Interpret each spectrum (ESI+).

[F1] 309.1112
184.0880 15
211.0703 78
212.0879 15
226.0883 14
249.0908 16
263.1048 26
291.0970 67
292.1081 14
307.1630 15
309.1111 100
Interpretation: Neutral losses: CH2O2 to 263.1048, C2H4O2 to 249.0908. RT = 162 s

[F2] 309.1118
211.0742 59 C14H11O2+ (loss of C5H6O2)
237.0984 15
245.0839 12
263.1054 59 C18H15O2+ (loss of CH2O2)
291.0607 12
291.1019 100 C19H15O3+ (loss of H2O)
292.0984 20
307.1175 12
307.1553 59
309.1130 46 C19H17O4+ (precursor)
Interpretation: Ion formula probably C19H17O4+. Estimated probability 0.90. RT = 183 s

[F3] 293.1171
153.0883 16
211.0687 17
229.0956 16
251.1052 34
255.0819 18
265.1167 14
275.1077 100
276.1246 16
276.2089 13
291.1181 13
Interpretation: Neutral losses: H2O to 275.1077, C2H2O to 251.1052. RT = 190 s

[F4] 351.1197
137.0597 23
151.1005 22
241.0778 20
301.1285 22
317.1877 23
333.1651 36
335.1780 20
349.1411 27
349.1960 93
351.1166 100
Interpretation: Ion formula probably C19H20NaO5+. Another ion of the same compound would help confirm this. RT = 194 s

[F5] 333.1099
105.0324 12
149.0196 12 C6H6NaO3+ (loss of C13H12O)
149.0605 99 C9H9O2+ (loss of C10H9NaO2)
150.0669 11
151.0742 7
165.0552 13 C9H9O3+ (loss of C10H9NaO)
229.0664 6 C17H9O+ (loss of C2H9NaO3)
276.1037 6
278.0818 7
333.1111 100 C19H18NaO4+ (precursor)
Interpretation: C19H18NaO4+; most likely C19H18O4 as [M+Na]+. No structure assigned. Another ion of the same compound would help confirm this. Estimated probability 0.70. RT = 233 s

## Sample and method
Species: Homo sapiens
Mass spectrometer: maXis
Study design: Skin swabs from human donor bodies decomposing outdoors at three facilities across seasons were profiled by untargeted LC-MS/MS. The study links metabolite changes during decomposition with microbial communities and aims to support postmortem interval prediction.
Sample: material: skin swab; method: reverse phase C18, positive ESI, maXis II; treatment: decomposition of donor body outdoors; clinical group: deceased; extract: 80% methanol
Dataset: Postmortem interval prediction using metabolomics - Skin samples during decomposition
